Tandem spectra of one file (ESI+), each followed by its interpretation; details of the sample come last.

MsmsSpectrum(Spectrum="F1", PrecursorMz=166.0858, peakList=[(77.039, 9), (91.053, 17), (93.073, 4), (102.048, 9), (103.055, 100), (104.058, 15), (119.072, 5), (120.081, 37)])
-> [M+H]+ of C9H11NO2; best candidate, uncertain: Phenylalanine, NC(Cc1ccccc1)C(=O)O. Confidence 0.68. RT 20 s.
Peak formulas, by exact mass: 77.039 C6H5+; 103.055 C8H7+; 120.081 C8H10N+
Ranked candidates for C9H11NO2 [M+H]+: 0.68 Phenylalanine, NC(Cc1ccccc1)C(=O)O; 0.32 something else

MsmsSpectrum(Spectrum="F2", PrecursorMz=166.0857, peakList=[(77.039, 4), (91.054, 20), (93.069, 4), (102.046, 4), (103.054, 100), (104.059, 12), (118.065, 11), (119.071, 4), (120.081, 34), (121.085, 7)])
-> [M+H]+ of C9H11NO2; best candidate, uncertain: Phenylalanine, NC(Cc1ccccc1)C(=O)O. Confidence 0.68. RT 22 s.
Peak formulas, by exact mass: 91.054 C7H7+; 103.054 C8H7+; 118.065 C8H8N+; 120.081 C8H10N+
Ranked candidates for C9H11NO2 [M+H]+: 0.68 Phenylalanine, NC(Cc1ccccc1)C(=O)O; 0.32 something else

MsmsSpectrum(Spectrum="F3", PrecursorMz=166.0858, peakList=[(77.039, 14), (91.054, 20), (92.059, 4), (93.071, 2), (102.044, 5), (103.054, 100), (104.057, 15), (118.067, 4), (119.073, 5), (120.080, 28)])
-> [M+H]+ of C9H11NO2; best candidate, uncertain: Phenylalanine, NC(Cc1ccccc1)C(=O)O. Confidence 0.68. RT 23 s.
Peak formulas, by exact mass: 77.039 C6H5+; 91.054 C7H7+; 103.054 C8H7+; 120.080 C8H10N+
Ranked candidates for C9H11NO2 [M+H]+: 0.68 Phenylalanine, NC(Cc1ccccc1)C(=O)O; 0.32 something else

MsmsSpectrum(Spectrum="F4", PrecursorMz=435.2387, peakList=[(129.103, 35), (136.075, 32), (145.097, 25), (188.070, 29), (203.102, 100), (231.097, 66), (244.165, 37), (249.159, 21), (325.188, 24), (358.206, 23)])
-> Small ions: 145.097 C6H13N2O2+, 136.075 C8H10NO+. Commonly read as 136.075 (tyrosine immonium), though other structures fit. Formula: undetermined. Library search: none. RT 36 s.

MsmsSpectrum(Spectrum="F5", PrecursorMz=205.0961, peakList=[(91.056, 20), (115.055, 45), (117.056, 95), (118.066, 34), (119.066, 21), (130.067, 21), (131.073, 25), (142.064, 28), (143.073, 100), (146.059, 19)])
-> Likely formula C11H12N2O2 ([M+H]+, ion C11H13N2O2+). Class: Indoles and derivatives. A better scan would help confirm this. Confidence 0.80. RT 132 s.
Peak formulas, by exact mass: 115.055 C9H7+; 117.056 C8H7N+•; 131.073 C9H9N+•; 142.064 C10H8N+; 143.073 C10H9N+•; 146.059 C9H8NO+
Ranked candidates for C11H12N2O2 [M+H]+: 0.13 Tryptophan, NC(Cc1c[nH]c2ccccc12)C(=O)O; 0.87 something else

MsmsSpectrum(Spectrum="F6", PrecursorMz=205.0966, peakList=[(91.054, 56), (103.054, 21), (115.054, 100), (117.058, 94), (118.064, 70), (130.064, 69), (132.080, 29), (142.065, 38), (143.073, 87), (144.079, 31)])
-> Likely formula C11H12N2O2 ([M+H]+, ion C11H13N2O2+). Class: Indoles and derivatives. A better scan would help confirm this. Confidence 0.80. RT 150 s.
Peak formulas, by exact mass: 91.054 C7H7+; 103.054 C8H7+; 115.054 C9H7+; 118.064 C8H8N+; 132.080 C9H10N+; 142.065 C10H8N+; 143.073 C10H9N+•
Ranked candidates for C11H12N2O2 [M+H]+: 0.13 Tryptophan, NC(Cc1c[nH]c2ccccc12)C(=O)O; 0.87 something else

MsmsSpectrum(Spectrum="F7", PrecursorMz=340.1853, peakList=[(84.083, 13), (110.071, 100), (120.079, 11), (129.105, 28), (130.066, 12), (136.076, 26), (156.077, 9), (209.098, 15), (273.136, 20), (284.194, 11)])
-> Small ions: 156.077 C6H10N3O2+, 136.076 C8H10NO+, 110.071 C5H8N3+. Commonly read as 136.076 (tyrosine immonium), 110.071 (histidine immonium), though other structures fit. Formula: undetermined. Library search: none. RT 159 s.

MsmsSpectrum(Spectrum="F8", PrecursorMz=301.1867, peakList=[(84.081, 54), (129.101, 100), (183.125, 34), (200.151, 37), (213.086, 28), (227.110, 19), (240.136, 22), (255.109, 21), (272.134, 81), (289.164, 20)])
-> Small ions: 84.081 C5H10N+. Commonly read as 84.081 (lysine or pipecolate immonium), though other structures fit. Formula: undetermined. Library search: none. RT 166 s.

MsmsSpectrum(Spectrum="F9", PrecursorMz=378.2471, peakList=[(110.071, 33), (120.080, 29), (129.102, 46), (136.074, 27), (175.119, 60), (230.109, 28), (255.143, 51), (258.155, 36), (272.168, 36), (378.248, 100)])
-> Small ions: 129.102 C6H13N2O+, 120.080 C8H10N+, 110.071 C5H8N3+. Commonly read as 120.080 (phenylalanine immonium), 110.071 (histidine immonium), though other structures fit. Formula: undetermined. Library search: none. RT 170 s.

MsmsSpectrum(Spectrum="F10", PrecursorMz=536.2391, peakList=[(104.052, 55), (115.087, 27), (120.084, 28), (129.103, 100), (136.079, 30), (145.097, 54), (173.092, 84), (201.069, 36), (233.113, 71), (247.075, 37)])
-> Small ions: 173.092 C7H13N2O3+, 145.097 C6H13N2O2+, 115.087 C5H11N2O+. Formula: undetermined. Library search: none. RT 171 s.

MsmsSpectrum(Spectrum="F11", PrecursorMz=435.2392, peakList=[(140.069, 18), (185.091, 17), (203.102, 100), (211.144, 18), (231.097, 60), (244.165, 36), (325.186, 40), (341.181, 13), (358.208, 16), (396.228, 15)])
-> Probably not a sample metabolite as such: magnesium adduct ion, MgC15H38N3O8Na+. Confidence 0.59. RT 171 s.

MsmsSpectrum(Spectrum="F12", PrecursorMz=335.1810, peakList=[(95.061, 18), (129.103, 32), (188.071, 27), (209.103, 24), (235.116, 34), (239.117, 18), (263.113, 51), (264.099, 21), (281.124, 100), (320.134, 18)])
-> Formula: undetermined. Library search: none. RT 172 s.

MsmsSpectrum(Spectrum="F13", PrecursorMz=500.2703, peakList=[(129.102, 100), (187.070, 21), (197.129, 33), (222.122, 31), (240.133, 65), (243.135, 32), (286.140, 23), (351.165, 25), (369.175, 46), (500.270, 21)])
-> Best ion formula, uncertain: C22H38N5O8+. Confidence 0.54. RT 173 s.
Peak formulas, by exact mass: 129.102 C6H13N2O+; 187.070 C5H9N5O3+•; 197.129 C10H17N2O2+; 222.122 C11H16N3O2+; 240.133 C11H18N3O3+; 286.140 C14H22O6+•; 351.165 C16H23N4O5+; 369.175 C16H25N4O6+; 500.270 C22H38N5O8+ (precursor)

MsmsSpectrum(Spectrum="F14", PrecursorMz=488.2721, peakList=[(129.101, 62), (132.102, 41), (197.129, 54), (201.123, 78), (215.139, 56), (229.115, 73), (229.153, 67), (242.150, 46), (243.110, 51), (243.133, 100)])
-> Small ions: 132.102 C6H14NO2+. Formula: undetermined. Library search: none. RT 174 s.

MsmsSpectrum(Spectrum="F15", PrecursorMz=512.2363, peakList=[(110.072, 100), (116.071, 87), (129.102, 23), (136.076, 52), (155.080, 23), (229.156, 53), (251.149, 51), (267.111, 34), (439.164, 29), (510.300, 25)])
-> Small ions: 129.102 C6H13N2O+, 116.071 C5H10NO2+. Formula: undetermined. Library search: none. RT 176 s.

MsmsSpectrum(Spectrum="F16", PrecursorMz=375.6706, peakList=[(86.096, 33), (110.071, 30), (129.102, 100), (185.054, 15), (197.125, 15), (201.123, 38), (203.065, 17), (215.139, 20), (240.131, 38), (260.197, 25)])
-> Small ions: 110.071 C5H8N3+, 86.096 C5H12N+. Commonly read as 110.071 (histidine immonium), 86.096 (leucine or isoleucine immonium), though other structures fit. Formula: undetermined. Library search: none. RT 177 s.

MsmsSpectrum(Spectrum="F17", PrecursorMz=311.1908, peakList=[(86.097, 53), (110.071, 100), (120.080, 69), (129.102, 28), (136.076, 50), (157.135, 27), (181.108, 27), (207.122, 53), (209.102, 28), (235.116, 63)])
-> Small ions: 136.076 C8H10NO+, 129.102 C6H13N2O+, 120.080 C8H10N+, 110.071 C5H8N3+. Commonly read as 136.076 (tyrosine immonium), 120.080 (phenylalanine immonium), 110.071 (histidine immonium), though other structures fit. Formula: undetermined. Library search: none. RT 177 s.

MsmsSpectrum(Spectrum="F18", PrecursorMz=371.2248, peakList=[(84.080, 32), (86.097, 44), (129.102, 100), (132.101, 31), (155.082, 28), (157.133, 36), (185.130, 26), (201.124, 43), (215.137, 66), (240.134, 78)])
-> Small ions: 157.133 C8H17N2O+, 155.082 C7H11N2O2+, 132.101 C6H14NO2+, 86.097 C5H12N+, 84.080 C5H10N+. Commonly read as 86.097 (leucine or isoleucine immonium), 84.080 (lysine or pipecolate immonium), though other structures fit. Formula: undetermined. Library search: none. RT 178 s.

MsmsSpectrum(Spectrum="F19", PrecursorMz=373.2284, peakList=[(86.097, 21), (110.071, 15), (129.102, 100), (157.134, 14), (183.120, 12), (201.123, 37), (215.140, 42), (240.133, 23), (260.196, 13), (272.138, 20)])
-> Small ions: 110.071 C5H8N3+, 86.097 C5H12N+. Commonly read as 110.071 (histidine immonium), 86.097 (leucine or isoleucine immonium), though other structures fit. Formula: undetermined. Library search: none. RT 180 s.

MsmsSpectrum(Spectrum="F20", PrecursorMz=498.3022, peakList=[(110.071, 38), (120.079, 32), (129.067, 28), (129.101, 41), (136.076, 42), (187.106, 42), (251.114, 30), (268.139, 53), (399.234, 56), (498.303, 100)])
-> Likely formula C22H39N7O6 ([M+H]+, ion C22H40N7O6+). A better scan would help confirm this. Confidence 0.90. RT 181 s.
Peak formulas, by exact mass: 110.071 C5H8N3+; 129.101 C6H13N2O+; 136.076 C8H10NO+; 251.114 C11H15N4O3+; 268.139 C11H18N5O3+; 399.234 C17H31N6O5+; 498.303 C22H40N7O6+ (precursor)
Ranked candidates for C22H39N7O6 [M+H]+: 0.10 CC(C)CC(NC(=O)C(CCCNC(=N)N)NC(=O)C1CCC(=O)N1)C(=O)NC(C(=O)O)C(C)C (in silico); 0.04 CCC(C)C(NC(=O)C(CCCNC(=N)N)NC(=O)C1CCC(=O)N1)C(=O)NC(C(=O)O)C(C)C (in silico); 0.86 something else

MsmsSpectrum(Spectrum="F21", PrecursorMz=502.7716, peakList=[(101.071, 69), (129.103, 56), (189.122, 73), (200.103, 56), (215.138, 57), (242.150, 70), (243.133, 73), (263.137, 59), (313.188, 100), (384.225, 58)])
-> Small ions: 101.071 C4H9N2O+. Formula: undetermined. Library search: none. RT 183 s.

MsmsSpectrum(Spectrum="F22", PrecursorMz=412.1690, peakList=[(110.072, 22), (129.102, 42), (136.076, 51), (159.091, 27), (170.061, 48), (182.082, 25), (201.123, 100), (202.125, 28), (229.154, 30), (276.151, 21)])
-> Small ions: 159.091 C10H11N2+, 136.076 C8H10NO+, 129.102 C6H13N2O+. Commonly read as 159.091 (tryptophan immonium), 136.076 (tyrosine immonium), though other structures fit. Formula: undetermined. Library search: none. RT 183 s.

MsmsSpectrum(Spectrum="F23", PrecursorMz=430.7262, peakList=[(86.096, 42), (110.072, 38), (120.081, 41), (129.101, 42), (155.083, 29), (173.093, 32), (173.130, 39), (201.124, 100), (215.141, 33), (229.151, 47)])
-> Formula: undetermined. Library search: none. RT 183 s.

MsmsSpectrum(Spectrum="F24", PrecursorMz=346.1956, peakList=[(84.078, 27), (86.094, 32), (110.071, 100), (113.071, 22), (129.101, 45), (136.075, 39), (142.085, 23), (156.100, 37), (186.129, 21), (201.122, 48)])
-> Likely formula C15H27N3O6 ([M+H]+, ion C15H28N3O6+). A better scan would help confirm this. Confidence 0.83. RT 185 s.
Peak formulas, by exact mass: 110.071 C5H8N3+; 113.071 C5H9N2O+; 129.101 C6H13N2O+; 136.075 C8H10NO+; 201.122 C9H17N2O3+

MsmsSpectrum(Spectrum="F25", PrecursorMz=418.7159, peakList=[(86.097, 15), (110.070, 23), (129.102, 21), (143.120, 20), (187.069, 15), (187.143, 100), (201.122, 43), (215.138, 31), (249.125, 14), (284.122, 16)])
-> Small ions: 129.102 C6H13N2O+. Formula: undetermined. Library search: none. RT 187 s.

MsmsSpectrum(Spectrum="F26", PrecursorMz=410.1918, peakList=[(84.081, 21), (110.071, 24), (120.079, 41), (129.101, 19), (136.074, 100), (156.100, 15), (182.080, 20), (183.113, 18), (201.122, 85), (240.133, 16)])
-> Best ion formula, uncertain: C19H28N3O7+. Confidence 0.55. RT 190 s.
Peak formulas, by exact mass: 84.081 C5H10N+; 110.071 C5H8N3+; 182.080 C9H12NO3+; 183.113 C9H15N2O2+; 201.122 C9H17N2O3+; 240.133 C11H18N3O3+

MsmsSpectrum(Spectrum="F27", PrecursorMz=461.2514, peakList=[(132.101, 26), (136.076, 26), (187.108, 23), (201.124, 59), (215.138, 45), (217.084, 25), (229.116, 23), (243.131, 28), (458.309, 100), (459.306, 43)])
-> Small ions: 136.076 C8H10NO+. Commonly read as 136.076 (tyrosine immonium), though other structures fit. Formula: undetermined. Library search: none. RT 190 s.

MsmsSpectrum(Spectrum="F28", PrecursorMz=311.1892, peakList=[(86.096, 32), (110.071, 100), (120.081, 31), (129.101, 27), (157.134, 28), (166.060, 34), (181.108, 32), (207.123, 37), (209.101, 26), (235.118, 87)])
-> Small ions: 129.101 C6H13N2O+, 110.071 C5H8N3+, 86.096 C5H12N+. Commonly read as 110.071 (histidine immonium), 86.096 (leucine or isoleucine immonium), though other structures fit. Formula: undetermined. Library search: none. RT 191 s.

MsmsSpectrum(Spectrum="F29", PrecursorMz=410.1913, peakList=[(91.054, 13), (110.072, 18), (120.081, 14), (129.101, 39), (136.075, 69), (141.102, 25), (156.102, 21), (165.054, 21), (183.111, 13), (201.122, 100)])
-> Likely formula C19H27N3O7 ([M+H]+, ion C19H28N3O7+). Class: Polypeptides. Confidence 0.90. RT 191 s.
Peak formulas, by exact mass: 91.054 C7H7+; 120.081 C8H10N+; 129.101 C6H13N2O+; 136.075 C8H10NO+; 141.102 C7H13N2O+; 156.102 C8H14NO2+; 165.054 C9H9O3+; 183.111 C9H15N2O2+; 201.122 C9H17N2O3+
Ranked candidates for C19H27N3O7 [M+H]+: 0.30 Asp-Leu-Tyr, CC(C)CC(NC(=O)C(N)CC(=O)O)C(=O)NC(Cc1ccc(O)cc1)C(=O)O; 0.07 Asp-Ile-Tyr, CCC(C)C(NC(=O)C(N)CC(=O)O)C(=O)NC(Cc1ccc(O)cc1)C(=O)O; 0.63 something else

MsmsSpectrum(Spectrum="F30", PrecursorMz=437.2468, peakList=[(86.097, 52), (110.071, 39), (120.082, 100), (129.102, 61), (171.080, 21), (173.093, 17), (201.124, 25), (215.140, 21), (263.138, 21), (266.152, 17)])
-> Small ions: 171.080 C12H11O+, 129.102 C6H13N2O+, 110.071 C5H8N3+, 86.097 C5H12N+. Commonly read as 110.071 (histidine immonium), 86.097 (leucine or isoleucine immonium), though other structures fit. Formula: undetermined. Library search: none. RT 193 s.

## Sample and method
Organism or sample type: Homo sapiens
Acquired on: maXis
Preparation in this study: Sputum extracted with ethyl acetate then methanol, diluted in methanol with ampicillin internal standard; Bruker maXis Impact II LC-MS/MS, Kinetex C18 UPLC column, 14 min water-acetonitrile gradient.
Sample metadata: method: Bruker maXis Impact II, C18 reversed-phase LC-MS/MS; clinical group: cystic fibrosis; material: sputum; extract: ethyl acetate and methanol
Title: Longitudinal CF Sputum Samples
